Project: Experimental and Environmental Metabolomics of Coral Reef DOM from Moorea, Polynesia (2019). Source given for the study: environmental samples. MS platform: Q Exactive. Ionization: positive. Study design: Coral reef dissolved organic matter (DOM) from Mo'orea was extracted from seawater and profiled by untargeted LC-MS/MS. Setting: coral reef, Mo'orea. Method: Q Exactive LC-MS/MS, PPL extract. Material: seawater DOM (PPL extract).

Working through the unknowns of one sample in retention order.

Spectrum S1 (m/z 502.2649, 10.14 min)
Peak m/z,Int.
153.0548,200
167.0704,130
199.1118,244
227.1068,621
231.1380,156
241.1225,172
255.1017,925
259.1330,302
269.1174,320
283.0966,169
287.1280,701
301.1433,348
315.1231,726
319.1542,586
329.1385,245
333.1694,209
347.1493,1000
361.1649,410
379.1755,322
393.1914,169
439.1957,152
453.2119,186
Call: The ion is C24H40NO10+. This scan alone may not settle the call. Much of the strong signal is not assigned to this ion.

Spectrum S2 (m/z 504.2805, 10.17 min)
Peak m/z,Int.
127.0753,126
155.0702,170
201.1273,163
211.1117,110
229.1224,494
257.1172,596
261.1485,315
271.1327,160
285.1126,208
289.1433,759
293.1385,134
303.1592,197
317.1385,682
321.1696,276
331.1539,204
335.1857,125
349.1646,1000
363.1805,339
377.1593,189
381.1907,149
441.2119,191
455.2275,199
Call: The ion is C24H42NO10+. This scan alone may not settle the call. Much of the strong signal is not assigned to this ion.

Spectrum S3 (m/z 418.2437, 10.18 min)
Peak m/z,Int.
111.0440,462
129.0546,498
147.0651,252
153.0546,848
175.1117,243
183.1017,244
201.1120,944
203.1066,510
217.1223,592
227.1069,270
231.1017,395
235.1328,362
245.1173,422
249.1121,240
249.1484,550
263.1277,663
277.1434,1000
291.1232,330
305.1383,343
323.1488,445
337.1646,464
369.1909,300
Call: The ion is C20H36NO8+. Estimated probability 0.97.
Peaks:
- 111.0440 C6H7O2+
- 129.0546 C6H9O3+
- 147.0651 C6H11O4+
- 153.0546 C8H9O3+
- 175.1117 C12H15O+
- 183.1017 C10H15O3+
- 201.1120 C10H17O4+
- 203.1066 C13H15O2+
- 217.1223 C14H17O2+
- 227.1069 C15H15O2+
- 305.1383 C17H21O5+
- 323.1488 C17H23O6+
- 337.1646 C18H25O6+
- 369.1909 C19H29O7+

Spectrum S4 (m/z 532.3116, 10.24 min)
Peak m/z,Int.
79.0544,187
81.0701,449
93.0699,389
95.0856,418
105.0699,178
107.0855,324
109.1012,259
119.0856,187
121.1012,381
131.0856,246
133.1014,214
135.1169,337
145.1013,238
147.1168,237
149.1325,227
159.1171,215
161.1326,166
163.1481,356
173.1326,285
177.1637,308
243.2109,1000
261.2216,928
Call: C26H46NO10+; most likely C26H42O10 as [M+NH4]+. No structure assigned. Estimated probability 0.82.
Peaks:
- 79.0544 C6H7+
- 81.0701 C6H9+
- 93.0699 C7H9+
- 95.0856 C7H11+
- 105.0699 C8H9+
- 107.0855 C8H11+
- 109.1012 C8H13+
- 119.0856 C9H11+
- 121.1012 C9H13+
- 131.0856 C10H11+
- 133.1014 C10H13+
- 135.1169 C10H15+
- 145.1013 C11H13+
- 147.1168 C11H15+
- 149.1325 C11H17+
- 159.1171 C12H15+
- 161.1326 C12H17+
- 163.1481 C12H19+
- 173.1326 C13H17+
- 177.1637 C13H21+
- 243.2109 C18H27+
- 261.2216 C18H29O+

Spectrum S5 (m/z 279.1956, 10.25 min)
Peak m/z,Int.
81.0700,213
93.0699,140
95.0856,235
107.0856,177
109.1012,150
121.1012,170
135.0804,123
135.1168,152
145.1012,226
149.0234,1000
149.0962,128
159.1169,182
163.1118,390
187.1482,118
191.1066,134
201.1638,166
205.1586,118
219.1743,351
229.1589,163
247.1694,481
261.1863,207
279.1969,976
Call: The ion is C17H27O3+. Estimated probability 1.00.
Peaks:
- 81.0700 C6H9+
- 93.0699 C7H9+
- 95.0856 C7H11+
- 107.0856 C8H11+
- 109.1012 C8H13+
- 121.1012 C9H13+
- 135.0804 C9H11O+
- 135.1168 C10H15+
- 145.1012 C11H13+
- 149.0962 C10H13O+
- 159.1169 C12H15+
- 163.1118 C11H15O+
- 187.1482 C14H19+
- 191.1066 C12H15O2+
- 201.1638 C15H21+
- 205.1586 C14H21O+
- 219.1743 C15H23O+
- 229.1589 C16H21O+
- 247.1694 C16H23O2+
- 279.1969 C17H27O3+ precursor

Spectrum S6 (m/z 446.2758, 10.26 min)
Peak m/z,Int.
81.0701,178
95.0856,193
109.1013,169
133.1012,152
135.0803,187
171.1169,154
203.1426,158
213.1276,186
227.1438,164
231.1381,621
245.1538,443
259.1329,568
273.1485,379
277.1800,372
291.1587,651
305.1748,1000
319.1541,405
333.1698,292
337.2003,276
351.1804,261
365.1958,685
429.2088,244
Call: Ion formula probably C22H40NO8+. This scan alone may not settle the call. Estimated probability 0.68.
Peaks:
- 81.0701 C6H9+
- 95.0856 C7H11+
- 109.1013 C8H13+
- 133.1012 C10H13+
- 135.0803 C9H11O+
- 171.1169 C13H15+
- 203.1426 C14H19O+
- 213.1276 C15H17O+
- 227.1438 C16H19O+
- 231.1381 C15H19O2+
- 245.1538 C16H21O2+
- 333.1698 C19H25O5+
- 337.2003 C19H29O5+
- 351.1804 C19H27O6+
- 365.1958 C20H29O6+

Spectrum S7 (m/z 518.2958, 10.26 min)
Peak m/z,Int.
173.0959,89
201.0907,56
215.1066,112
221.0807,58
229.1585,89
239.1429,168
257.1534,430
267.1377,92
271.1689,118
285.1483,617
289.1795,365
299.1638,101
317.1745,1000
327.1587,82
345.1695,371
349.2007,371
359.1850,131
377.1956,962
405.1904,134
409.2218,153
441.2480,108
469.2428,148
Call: The ion is C25H44NO10+. This scan alone may not settle the call. Much of the strong signal is not assigned to this ion.

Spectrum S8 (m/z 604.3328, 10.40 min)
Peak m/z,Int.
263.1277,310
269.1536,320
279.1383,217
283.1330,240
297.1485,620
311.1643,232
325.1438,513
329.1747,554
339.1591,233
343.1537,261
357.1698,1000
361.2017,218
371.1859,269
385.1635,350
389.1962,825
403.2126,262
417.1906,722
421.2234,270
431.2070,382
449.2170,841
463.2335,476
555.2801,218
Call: No formula scored well. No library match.
